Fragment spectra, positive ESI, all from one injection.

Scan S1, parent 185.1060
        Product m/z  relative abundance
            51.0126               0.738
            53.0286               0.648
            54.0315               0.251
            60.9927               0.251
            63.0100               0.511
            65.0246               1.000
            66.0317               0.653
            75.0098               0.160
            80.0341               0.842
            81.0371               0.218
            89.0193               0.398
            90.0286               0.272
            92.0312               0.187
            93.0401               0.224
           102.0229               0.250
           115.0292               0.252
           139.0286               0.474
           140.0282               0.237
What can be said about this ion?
The ion is C12H13N2+. A better scan would help confirm this. Some main peaks are unassigned, so the spectrum may be mixed. It comes off at 115 s.

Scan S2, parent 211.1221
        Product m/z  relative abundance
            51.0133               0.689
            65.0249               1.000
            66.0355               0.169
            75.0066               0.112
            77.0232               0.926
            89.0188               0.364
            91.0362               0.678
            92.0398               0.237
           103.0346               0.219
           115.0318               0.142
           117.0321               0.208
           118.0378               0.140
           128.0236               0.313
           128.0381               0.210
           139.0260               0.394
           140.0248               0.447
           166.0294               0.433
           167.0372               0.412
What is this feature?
The ion is C14H15N2+. A better scan would help confirm this. Some main peaks are unassigned, so the spectrum may be mixed. It comes off at 115 s.

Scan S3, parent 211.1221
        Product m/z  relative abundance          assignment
            51.0219               1.000             C4H3+
            52.0265               0.146
            65.0379               0.658             C5H5+
            66.0447               0.403
            75.0241               0.281
            77.0374               0.389             C6H5+
            89.0350               0.202
            90.0451               0.155
            91.0532               0.532             C7H7+
           115.0512               0.232
           118.0617               0.287
           127.0510               0.164
           128.0612               0.241
           139.0547               0.330 C11H7+ loss of C3H8N2
           140.0450               0.482
           140.0570               0.458
           166.0613               0.571
           167.0728               0.593
Which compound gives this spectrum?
Likely formula C14H14N2 ([M+H]+, ion C14H15N2+). Confidence 0.88. It comes off at 116 s.
Chance of each structure for C14H14N2 [M+H]+: 0.07 N,N-diphenylaziridin-1-amine, c1ccc(N(c2ccccc2)N2CC2)cc1 | 0.05 2-ethenyl-1,1-diphenylhydrazine, C=CNN(c1ccccc1)c1ccccc1 | 0.88 none of these

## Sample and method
Organism: Antarctic bacteria
Acquired on: Agilent QTOF
This injection: medium: IMA
Data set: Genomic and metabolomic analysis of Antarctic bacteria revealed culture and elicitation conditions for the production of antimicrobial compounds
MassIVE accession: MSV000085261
